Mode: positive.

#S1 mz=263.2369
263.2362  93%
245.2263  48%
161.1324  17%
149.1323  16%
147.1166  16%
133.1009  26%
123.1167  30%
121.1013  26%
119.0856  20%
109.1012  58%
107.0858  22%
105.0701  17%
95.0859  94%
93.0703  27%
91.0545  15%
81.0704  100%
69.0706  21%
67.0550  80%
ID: Neutral losses: H2O to 245.2263. Fragments: 95.0859 C7H11+, 81.0704 C6H9+, 67.0550 C5H7+. The ion is C18H31O+. (p = 1.00). RT = 353 s

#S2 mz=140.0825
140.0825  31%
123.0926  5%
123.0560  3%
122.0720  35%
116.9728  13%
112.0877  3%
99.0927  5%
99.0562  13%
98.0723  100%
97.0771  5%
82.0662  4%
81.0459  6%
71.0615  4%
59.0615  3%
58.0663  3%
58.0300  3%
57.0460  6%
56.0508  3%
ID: Neutral losses: H2O to 122.0720, C2H2O to 98.0723. Fragment formulas: 122.0720 C6H8N3+, 98.0723 C4H8N3+. Likely formula C6H9N3O ([M+H]+, ion C6H10N3O+). (p = 0.84). RT = 437 s

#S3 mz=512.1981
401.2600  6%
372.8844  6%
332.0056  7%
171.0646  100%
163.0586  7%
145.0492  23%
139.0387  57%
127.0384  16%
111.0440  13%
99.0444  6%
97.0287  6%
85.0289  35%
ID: Peaks explained: 145.0492 C6H9O4+, 139.0387 C7H7O3+, 127.0384 C6H7O3+, 111.0440 C6H7O2+, 97.0287 C5H5O2+, 85.0289 C4H5O2+. Likely formula C20H30O14 ([M+NH4]+, ion C20H34NO14+). (p = 0.99). RT = 30 s

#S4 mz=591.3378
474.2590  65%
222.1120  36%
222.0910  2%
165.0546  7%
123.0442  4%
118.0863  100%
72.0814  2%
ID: Tentative composition C30H47N4O8+. This ion alone may not settle the call. (p = 0.55). RT = 63 s

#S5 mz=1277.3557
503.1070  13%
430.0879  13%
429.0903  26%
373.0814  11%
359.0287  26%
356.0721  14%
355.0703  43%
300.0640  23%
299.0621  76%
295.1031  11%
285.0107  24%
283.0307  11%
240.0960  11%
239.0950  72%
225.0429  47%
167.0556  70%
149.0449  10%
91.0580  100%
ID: Likely siloxane background ion. (p = 0.95). RT = 472 s

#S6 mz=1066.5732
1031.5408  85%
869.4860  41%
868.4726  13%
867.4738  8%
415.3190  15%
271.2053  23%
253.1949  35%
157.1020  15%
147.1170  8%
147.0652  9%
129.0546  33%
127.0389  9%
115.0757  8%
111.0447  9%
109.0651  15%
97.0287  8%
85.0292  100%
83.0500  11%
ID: Neutral losses: H2O + NH3 to 1031.5408. The ion is C51H86NO22+. The selected precursor is its M+2 isotope peak. (p = 0.91). RT = 131 s

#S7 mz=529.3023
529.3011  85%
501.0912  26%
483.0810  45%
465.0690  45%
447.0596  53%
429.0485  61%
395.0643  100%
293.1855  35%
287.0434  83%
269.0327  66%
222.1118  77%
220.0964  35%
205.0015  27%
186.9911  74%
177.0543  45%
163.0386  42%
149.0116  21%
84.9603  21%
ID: Likely formula C28H40N4O6 ([M+H]+, ion C28H41N4O6+). (p = 0.90). RT = 72 s.
Ranked candidates for C28H40N4O6 [M+H]+: O=C(C=Cc1ccc(O)c(O)c1)NCCCNCCCCNCCCNC(=O)CCc1ccc(O)c(O)c1 (in silico), p=13%; NCCCN(CCCCNCCCNC(=O)CCc1ccc(O)c(O)c1)C(=O)C=Cc1ccc(O)c(O)c1 (in silico), p=6%; NCCCNCCCCN(CCCNC(=O)C=Cc1ccc(O)c(O)c1)C(=O)CCc1ccc(O)c(O)c1 (in silico), p=3%; something else, p=78%

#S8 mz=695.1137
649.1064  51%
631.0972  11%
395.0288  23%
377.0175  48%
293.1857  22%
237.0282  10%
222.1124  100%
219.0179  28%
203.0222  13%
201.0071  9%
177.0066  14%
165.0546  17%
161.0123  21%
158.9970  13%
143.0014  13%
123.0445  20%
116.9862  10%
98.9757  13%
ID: Neutral losses: CH2O2 + H2O to 631.0972. Fragments with one fitting formula: 123.0445 C7H7O2+. RT = 81 s

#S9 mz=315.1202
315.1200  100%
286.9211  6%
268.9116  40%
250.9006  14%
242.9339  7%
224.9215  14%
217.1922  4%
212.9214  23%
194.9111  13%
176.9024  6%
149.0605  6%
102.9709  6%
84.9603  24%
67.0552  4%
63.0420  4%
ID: Tentative composition C16H20NaO5+. This ion alone may not settle the call. Some main peaks are unassigned, so the spectrum may be mixed. RT = 232 s

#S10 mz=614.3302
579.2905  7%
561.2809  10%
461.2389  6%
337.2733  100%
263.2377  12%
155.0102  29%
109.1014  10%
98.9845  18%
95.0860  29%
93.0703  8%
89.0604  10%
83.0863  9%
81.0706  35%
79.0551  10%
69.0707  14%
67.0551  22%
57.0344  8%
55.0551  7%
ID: Peaks explained: 337.2733 C21H37O3+, 155.0102 C3H8O5P+, 81.0706 C6H9+. A weak lead: LPI 18:2, C27H49O12P, [M+NH4]+. (p = 0.62). RT = 258 s

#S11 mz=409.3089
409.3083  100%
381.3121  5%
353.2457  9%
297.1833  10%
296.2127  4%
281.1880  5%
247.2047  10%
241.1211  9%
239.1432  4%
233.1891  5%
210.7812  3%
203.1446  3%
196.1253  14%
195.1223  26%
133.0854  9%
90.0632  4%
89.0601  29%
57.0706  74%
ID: Neutral losses: C4H8 to 353.2457. Fragments with one fitting formula: 89.0601 C4H9O2+, 57.0706 C4H9+. Commonly read as 89.0601 (polyethylene glycol unit), though other structures fit. RT = 450 s

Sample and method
Organism or sample type: Solanum tuberosum
Mass spectrometer: Orbitrap
Run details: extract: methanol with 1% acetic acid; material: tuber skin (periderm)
